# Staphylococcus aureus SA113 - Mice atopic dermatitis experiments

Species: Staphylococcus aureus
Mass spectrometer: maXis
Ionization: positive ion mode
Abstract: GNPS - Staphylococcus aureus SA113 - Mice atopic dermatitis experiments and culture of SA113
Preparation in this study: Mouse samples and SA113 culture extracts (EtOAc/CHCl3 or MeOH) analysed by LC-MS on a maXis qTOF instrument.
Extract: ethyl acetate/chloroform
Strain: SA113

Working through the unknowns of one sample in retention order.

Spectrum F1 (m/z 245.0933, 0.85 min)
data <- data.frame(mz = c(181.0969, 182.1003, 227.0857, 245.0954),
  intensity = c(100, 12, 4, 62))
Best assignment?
[M+H]+ of C10H16N2O3S; a weak lead is Cyclo(L-Pro-OMet), C[S+]([O-])CCC1NC(=O)C2CCCN2C1=O or something close to it. Estimated probability 0.62.
Chance of each structure for C10H16N2O3S [M+H]+: Cyclo(L-Pro-OMet), C[S+]([O-])CCC1NC(=O)C2CCCN2C1=O: 62%; none of these: 38%

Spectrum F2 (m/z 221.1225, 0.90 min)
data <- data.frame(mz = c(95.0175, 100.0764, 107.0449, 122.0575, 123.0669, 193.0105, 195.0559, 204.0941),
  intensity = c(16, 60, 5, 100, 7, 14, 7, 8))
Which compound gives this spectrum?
Ion formula probably C10H18N2NaO2+. A better scan would help confirm this. Estimated probability 0.83.

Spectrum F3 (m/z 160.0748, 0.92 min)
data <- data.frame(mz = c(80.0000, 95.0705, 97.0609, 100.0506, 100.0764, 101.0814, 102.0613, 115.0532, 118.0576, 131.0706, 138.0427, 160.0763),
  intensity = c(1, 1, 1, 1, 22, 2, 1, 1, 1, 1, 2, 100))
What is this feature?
Ion formula C10H10NO+; adduct and structure open. A better scan would help confirm this.

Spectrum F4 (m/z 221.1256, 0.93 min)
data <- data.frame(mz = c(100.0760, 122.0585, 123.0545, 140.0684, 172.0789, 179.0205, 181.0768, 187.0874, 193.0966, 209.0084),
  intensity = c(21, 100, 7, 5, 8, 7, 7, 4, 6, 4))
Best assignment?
Ion formula C10H18N2NaO2+; adduct and structure open. A better scan would help confirm this. Estimated probability 0.92.

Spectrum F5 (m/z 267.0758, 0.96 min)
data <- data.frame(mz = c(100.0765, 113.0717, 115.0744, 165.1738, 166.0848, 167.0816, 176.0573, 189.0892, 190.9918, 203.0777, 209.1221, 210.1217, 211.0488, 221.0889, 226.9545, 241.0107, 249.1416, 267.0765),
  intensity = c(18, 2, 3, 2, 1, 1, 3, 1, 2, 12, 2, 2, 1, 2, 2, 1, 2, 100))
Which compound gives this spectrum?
[M+Na]+ of C10H16N2O3S; a weak lead is Cyclo(L-Pro-OMet), C[S+]([O-])CCC1NC(=O)C2CCCN2C1=O or something close to it. Class: Carboxylic acids and derivatives. This ion alone may not settle the call. Estimated probability 0.54.

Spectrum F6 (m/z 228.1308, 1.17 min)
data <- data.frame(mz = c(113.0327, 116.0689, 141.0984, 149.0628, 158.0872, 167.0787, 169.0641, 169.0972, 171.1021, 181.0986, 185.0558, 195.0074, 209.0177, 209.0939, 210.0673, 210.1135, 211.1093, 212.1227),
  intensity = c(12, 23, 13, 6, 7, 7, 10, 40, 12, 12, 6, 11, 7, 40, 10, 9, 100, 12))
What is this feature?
Ion C10H18N3O3+, likely [M+H]+ of C10H17N3O3; structure open. A better scan would help confirm this. Estimated probability 0.75.
Chance of each structure for C10H17N3O3 [M+H]+: Cordycedipeptide A, CCC(C)C1NC(=O)C(CC(N)=O)NC1=O: 28%; CC(C)CC1NC(=O)C(CC(N)=O)NC1=O: 10%; none of these: 62%

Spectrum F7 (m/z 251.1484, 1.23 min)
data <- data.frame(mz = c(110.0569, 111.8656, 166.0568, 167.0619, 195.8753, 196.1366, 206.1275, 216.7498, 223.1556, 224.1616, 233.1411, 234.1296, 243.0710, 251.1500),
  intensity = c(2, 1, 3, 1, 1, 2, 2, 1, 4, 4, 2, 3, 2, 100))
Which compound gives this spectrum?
Neutral losses: H2O to 233.1411, CO to 223.1556, CH3NO to 206.1275. No confident formula. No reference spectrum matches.

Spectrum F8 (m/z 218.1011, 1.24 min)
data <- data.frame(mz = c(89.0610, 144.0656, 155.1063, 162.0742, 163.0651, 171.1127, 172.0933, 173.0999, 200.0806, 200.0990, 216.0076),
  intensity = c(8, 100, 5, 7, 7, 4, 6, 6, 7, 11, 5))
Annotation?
Ion C9H16NO5+, likely [M+H]+ of C9H15NO5; structure open. Estimated probability 0.81.

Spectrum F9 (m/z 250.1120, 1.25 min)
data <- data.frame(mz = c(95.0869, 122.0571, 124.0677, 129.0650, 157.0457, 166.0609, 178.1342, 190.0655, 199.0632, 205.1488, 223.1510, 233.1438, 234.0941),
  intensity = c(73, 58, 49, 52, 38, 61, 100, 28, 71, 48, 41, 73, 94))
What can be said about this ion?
Ion formula probably C10H17N3NaO3+. This ion alone may not settle the call.

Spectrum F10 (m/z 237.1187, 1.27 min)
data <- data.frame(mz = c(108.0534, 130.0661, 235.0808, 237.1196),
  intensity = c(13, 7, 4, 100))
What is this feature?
Ion C10H18N2NaO3+, likely [M+Na]+ of C10H18N2O3; structure open. This ion alone may not settle the call. Estimated probability 0.72.

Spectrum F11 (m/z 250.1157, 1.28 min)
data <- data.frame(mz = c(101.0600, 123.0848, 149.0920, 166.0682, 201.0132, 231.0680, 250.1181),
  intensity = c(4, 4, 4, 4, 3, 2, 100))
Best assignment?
Ion formula C10H17N3NaO3+; adduct and structure open. This ion alone may not settle the call.

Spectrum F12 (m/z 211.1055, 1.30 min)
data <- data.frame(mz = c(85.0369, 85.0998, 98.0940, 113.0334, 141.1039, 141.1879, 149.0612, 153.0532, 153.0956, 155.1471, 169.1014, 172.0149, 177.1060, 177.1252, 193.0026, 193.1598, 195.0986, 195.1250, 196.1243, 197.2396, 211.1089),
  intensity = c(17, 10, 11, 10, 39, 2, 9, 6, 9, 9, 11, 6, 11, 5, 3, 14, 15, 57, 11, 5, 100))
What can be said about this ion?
Ion formula C10H15N2O3+; adduct and structure open. This ion alone may not settle the call.

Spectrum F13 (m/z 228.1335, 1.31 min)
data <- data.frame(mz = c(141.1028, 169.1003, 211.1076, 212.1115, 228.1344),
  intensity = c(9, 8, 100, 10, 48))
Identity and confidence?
Neutral losses: NH3 to 211.1076. Ion C10H18N3O3+, likely [M+H]+ of C10H17N3O3; structure open. Estimated probability 0.86.
Chance of each structure for C10H17N3O3 [M+H]+: Cordycedipeptide A, CCC(C)C1NC(=O)C(CC(N)=O)NC1=O: 39%; CC(C)CC1NC(=O)C(CC(N)=O)NC1=O: 20%; none of these: 41%

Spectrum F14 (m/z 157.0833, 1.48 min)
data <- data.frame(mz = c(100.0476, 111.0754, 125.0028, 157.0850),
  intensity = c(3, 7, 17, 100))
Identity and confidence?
Ion formula C6H14NaO3+; adduct and structure open. This ion alone may not settle the call.

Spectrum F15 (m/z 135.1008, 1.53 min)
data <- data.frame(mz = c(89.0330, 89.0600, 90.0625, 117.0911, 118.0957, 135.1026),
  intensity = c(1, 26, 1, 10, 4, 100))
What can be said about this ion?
Neutral losses: H2O to 117.0911, C2H6O to 89.0600. Tentatively 2-(2-Ethoxyethoxy)ethanol, CCOCCOCCO (C6H14O3, [M+H]+). Estimated probability 0.63.
Chance of each structure for C6H14O3 [M+H]+: 2-(2-Ethoxyethoxy)ethanol, CCOCCOCCO: 63%; none of these: 37%
